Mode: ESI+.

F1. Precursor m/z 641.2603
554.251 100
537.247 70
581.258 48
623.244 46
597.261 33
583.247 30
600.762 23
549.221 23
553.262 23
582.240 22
Ion formula probably C35H37N4O8+. Observed at 8.0 min.

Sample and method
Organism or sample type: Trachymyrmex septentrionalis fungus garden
MS platform: maXis
Method: C18 reversed phase, ESI, maXis Q-TOF
Extract: dichloromethane/methanol
Material: fungus garden
Study: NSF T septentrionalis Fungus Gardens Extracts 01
